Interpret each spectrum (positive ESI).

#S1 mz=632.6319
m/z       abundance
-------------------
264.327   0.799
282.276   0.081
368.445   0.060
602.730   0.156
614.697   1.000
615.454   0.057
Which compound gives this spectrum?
Ion formula C42H82NO2+; adduct and structure open. This scan alone may not settle the call. Some main peaks are unassigned, so the spectrum may be mixed. RT = 61.5 min

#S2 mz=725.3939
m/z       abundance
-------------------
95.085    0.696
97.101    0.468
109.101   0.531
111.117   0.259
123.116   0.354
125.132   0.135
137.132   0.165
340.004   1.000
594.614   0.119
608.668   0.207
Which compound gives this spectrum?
By mass alone: 137.132 C10H17+, 125.132 C9H17+, 123.116 C9H15+, 111.117 C8H15+, 109.101 C8H13+, 97.101 C7H13+, 95.085 C7H11+. RT = 62.6 min

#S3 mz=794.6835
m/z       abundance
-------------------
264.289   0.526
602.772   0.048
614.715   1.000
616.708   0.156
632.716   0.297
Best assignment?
Ion formula C48H92NO7+; adduct and structure open. This scan alone may not settle the call. Some main peaks are unassigned, so the spectrum may be mixed. RT = 63.1 min

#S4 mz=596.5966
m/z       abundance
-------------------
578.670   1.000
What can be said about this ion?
Ion formula C38H78NO3+; adduct and structure open. This scan alone may not settle the call. Some main peaks are unassigned, so the spectrum may be mixed. RT = 62.3 min

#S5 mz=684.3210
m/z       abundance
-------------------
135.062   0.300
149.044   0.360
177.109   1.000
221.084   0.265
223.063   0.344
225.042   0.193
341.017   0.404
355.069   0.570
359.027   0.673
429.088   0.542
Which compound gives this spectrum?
Reads as siloxane background ion. RT = 62.5 min

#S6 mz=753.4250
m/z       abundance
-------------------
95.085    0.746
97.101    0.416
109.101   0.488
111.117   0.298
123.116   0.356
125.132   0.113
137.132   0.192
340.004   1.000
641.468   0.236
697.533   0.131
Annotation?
By mass alone: 137.132 C10H17+, 125.132 C9H17+, 123.116 C9H15+, 111.117 C8H15+, 109.101 C8H13+, 97.101 C7H13+, 95.085 C7H11+. RT = 63.7 min

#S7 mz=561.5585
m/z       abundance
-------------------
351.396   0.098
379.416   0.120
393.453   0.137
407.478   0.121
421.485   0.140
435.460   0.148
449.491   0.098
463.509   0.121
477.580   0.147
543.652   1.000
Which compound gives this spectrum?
Ion formula probably C38H73O2+. This scan alone may not settle the call. Some main peaks are unassigned, so the spectrum may be mixed. RT = 63.0 min

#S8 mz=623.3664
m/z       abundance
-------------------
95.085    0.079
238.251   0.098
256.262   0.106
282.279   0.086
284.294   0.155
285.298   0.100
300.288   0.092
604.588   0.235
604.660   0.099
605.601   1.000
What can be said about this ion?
By mass alone: 95.085 C7H11+. RT = 62.2 min

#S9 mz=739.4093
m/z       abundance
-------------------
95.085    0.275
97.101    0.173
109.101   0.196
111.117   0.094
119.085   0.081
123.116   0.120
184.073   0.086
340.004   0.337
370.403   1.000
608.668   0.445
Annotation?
By mass alone: 123.116 C9H15+, 119.085 C9H11+, 111.117 C8H15+, 109.101 C8H13+, 97.101 C7H13+, 95.085 C7H11+. RT = 62.9 min

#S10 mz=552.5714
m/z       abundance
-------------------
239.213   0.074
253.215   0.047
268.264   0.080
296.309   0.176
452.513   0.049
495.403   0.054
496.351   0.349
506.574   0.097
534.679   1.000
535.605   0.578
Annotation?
Ion formula probably C36H74NO2+. This scan alone may not settle the call. RT = 62.0 min

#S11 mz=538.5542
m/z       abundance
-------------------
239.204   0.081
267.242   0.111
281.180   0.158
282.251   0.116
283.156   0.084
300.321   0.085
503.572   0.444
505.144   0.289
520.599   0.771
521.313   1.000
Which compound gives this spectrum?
Ion formula probably C35H72NO2+. This scan alone may not settle the call. RT = 61.7 min

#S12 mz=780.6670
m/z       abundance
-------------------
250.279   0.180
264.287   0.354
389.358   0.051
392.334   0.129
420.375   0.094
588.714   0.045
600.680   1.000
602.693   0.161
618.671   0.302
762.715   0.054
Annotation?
Ion formula probably C47H90NO7+. RT = 62.4 min

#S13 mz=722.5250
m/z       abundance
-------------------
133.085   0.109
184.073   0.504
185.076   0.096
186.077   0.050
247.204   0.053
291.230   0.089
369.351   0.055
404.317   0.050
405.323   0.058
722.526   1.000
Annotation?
By mass alone: 133.085 C6H13O3+. RT = 63.6 min

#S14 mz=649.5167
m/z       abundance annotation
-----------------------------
109.101   0.012     C8H13+
125.132   0.016     C9H17+
135.117   0.063     C10H15+
177.163   0.022     C13H21+
259.241   0.188     C19H31+
261.257   0.029     C19H33+
269.226   0.011     C20H29+
363.289   0.100     C23H39O3+
391.284   0.198     C24H39O4+
649.517   1.000     C41H70NaO4+ precursor
Annotation?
Ion formula probably C41H70NaO4+. Another ion of the same compound would help confirm this. RT = 61.4 min

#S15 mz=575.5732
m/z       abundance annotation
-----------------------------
95.085    0.683     C7H11+
97.101    0.294     C7H13+
109.101   1.000     C8H13+
113.059   0.742     C6H9O2+
123.080   0.262     C8H11O+
123.116   0.873     C9H15+
137.096   0.289     C9H13O+
137.132   0.602     C10H17+
151.148   0.429     C11H19+
252.268   0.347
Which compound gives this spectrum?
Ion formula probably C39H75O2+. RT = 63.7 min

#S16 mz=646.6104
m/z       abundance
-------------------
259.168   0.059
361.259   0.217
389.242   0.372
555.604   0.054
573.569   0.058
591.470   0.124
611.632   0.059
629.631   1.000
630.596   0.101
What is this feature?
Ion formula probably C42H80NO3+. This scan alone may not settle the call. Some main peaks are unassigned, so the spectrum may be mixed. RT = 61.8 min

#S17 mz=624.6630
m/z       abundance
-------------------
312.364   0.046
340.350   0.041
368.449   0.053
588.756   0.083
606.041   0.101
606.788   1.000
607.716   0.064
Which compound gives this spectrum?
Ion formula C41H86NO2+; adduct and structure open. This scan alone may not settle the call. RT = 63.2 min

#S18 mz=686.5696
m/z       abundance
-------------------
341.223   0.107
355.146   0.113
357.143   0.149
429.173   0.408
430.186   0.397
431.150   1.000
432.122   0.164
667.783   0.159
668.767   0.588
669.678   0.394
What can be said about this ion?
Ion formula C43H76NO5+; adduct and structure open. This scan alone may not settle the call. RT = 62.9 min

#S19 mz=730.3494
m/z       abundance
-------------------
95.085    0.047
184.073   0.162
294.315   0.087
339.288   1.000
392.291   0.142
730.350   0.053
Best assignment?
Candidate ion formulas, none certain: C31H56NO18+ (score 0.10, explains 100%). RT = 61.7 min

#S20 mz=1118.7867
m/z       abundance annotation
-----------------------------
252.267   0.160     C17H34N+
264.268   1.000     C18H34N+
282.277   0.119
312.772   0.059
476.421   0.051
632.630   0.073     C42H82NO2+
653.589   0.061
696.679   0.051
1036.555  0.049
1038.419  0.046
Which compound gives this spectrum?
[M+H-H2O]+ of C60H113NO18; a weak lead is CCCCCCCCCCCCCC=CC(O)C(COC1OC(CO)C(OC2OC(CO)C(OC3OC(CO)C(O)C(O)C3O)C(O)C2O)C(O)C1O)NC(=O)CCCCCCCCCCCCCCCCCCCCCCC or something close to it. Class: Sphingolipids. RT = 61.4 min.
Possible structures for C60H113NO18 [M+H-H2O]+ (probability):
- CCCCCCCCCCCCCC=CC(O)C(COC1OC(CO)C(OC2OC(CO)C(OC3OC(CO)C(O)C(O)C3O)C(O)C2O)C(O)C1O)NC(=O)CCCCCCCCCCCCCCCCCCCCCCC (14%)
- CCCCCCCCCCCCCC=CC(O)C(COC1OC(CO)C(O)C(OC2OC(CO)C(O)C(O)C2O)C1OC1OC(CO)C(O)C(O)C1O)NC(=O)CCCCCCCCCCCCCCCCCCCCCCC (7%)
- CCCCCCCCCCCCCC=CC(O)C(COC1OC(COC2OC(CO)C(OC3OC(CO)C(O)C(O)C3O)C(O)C2O)C(O)C(O)C1O)NC(=O)CCCCCCCCCCCCCCCCCCCCCCC (6%)
- iGb3Cer d18:1/24:0, CCCCCCCCCCCCCC=CC(O)C(COC1OC(CO)C(OC2OC(CO)C(O)C(OC3OC(CO)C(O)C(O)C3O)C2O)C(O)C1O)NC(=O)CCCCCCCCCCCCCCCCCCCCCCC (6%)
- not listed (67%)

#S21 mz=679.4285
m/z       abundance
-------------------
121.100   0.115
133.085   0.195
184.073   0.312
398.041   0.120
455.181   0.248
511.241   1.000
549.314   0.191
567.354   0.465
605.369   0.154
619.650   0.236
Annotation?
By mass alone: 133.085 C6H13O3+, 121.100 C9H13+. RT = 62.0 min

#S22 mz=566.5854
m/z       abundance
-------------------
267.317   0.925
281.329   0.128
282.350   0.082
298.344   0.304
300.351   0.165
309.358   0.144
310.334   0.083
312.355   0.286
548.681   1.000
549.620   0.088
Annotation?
Ion formula probably C37H76NO2+. Some main peaks are unassigned, so the spectrum may be mixed. RT = 62.4 min

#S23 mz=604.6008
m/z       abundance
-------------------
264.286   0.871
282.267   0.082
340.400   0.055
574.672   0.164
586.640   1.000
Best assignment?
Ion formula C40H78NO2+; adduct and structure open. This scan alone may not settle the call. Some main peaks are unassigned, so the spectrum may be mixed. RT = 63.4 min

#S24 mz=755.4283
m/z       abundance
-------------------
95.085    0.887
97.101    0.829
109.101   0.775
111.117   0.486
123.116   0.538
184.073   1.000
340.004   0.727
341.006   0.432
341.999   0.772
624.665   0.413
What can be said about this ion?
By mass alone: 123.116 C9H15+, 111.117 C8H15+, 109.101 C8H13+, 97.101 C7H13+, 95.085 C7H11+. Candidate ion formulas, none certain: C34H69NaO14P+ (score 0.10, explains 77%). RT = 63.7 min

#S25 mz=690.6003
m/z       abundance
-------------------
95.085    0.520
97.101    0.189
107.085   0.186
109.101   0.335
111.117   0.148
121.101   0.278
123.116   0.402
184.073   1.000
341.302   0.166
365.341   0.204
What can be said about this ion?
By mass alone: 123.116 C9H15+, 121.101 C9H13+, 111.117 C8H15+, 109.101 C8H13+, 107.085 C8H11+, 97.101 C7H13+, 95.085 C7H11+. RT = 62.9 min

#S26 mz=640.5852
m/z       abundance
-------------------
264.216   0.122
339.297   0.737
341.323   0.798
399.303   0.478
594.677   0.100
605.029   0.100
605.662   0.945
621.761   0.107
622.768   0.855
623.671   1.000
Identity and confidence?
Ion formula probably C39H78NO5+. Some main peaks are unassigned, so the spectrum may be mixed. RT = 63.1 min

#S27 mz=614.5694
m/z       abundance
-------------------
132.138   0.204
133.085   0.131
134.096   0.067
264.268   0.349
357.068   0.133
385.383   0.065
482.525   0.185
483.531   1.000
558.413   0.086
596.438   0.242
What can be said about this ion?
Ion formula probably C37H76NO5+. This scan alone may not settle the call. RT = 62.9 min

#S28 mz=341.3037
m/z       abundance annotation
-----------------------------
95.085    0.170     C7H11+
97.101    0.081     C7H13+
103.075   0.025     C5H11O2+
109.101   0.109     C8H13+
111.117   0.046     C8H15+
123.116   0.058     C9H15+
267.267   0.026     C18H35O+ loss of C3H6O2
285.278   0.120     C18H37O2+ loss of C3H4O
324.985   0.057
341.304   1.000     C21H41O3+ precursor
What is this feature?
Probably MG 18:0, C21H42O4, as [M+H-H2O]+. RT = 63.1 min

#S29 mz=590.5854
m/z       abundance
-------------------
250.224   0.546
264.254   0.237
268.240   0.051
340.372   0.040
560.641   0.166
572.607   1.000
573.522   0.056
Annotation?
Reads as inorganic or metal-containing ion. RT = 62.5 min

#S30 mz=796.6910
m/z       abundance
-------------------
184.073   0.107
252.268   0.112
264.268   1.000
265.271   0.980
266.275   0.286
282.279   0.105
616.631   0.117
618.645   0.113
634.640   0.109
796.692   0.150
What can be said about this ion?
Ion formula probably C48H92NO7+. The selected precursor is its M+2 isotope peak. RT = 63.2 min

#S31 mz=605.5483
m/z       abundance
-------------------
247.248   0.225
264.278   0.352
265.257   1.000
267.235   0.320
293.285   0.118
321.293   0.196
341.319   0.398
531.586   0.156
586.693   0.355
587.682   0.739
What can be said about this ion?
Ion formula probably C39H73O4+. RT = 63.2 min

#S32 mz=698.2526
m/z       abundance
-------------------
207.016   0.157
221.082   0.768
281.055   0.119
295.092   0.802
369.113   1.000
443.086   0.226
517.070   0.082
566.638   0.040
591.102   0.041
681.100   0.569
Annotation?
Reads as siloxane background ion. This scan alone may not settle the call. RT = 63.2 min

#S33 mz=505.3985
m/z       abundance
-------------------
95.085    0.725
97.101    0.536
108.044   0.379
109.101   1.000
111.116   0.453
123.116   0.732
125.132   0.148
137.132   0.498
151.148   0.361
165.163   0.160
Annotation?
Candidate ion formulas, none certain: C30H53N2O4+ (score 0.74, explains 80%). If right, neutral C30H52N2O4, [M+H]+. Under C30H53N2O4+: peaks explained: 165.163 C12H21+, 151.148 C11H19+, 137.132 C10H17+, 125.132 C9H17+, 123.116 C9H15+, 111.116 C8H15+, 109.101 C8H13+, 108.044 C6H6NO+, 97.101 C7H13+, 95.085 C7H11+. RT = 62.1 min

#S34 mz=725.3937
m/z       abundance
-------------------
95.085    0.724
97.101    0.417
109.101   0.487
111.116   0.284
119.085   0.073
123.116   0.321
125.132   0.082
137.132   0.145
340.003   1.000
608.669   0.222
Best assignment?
By mass alone: 137.132 C10H17+, 125.132 C9H17+, 123.116 C9H15+, 119.085 C9H11+, 111.116 C8H15+, 109.101 C8H13+, 97.101 C7H13+, 95.085 C7H11+. RT = 61.5 min

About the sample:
Species: Homo sapiens
Mass spectrometer: LTQ Orbitrap Velos
Study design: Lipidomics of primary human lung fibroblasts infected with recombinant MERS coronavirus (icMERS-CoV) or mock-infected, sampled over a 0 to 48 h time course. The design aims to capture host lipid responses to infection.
Sample metadata: time: 0 h; method: lipidomics LC-MS/MS, HSST3 column, positive mode; material: primary lung fibroblasts; treatment: icMERS-CoV infection
Project: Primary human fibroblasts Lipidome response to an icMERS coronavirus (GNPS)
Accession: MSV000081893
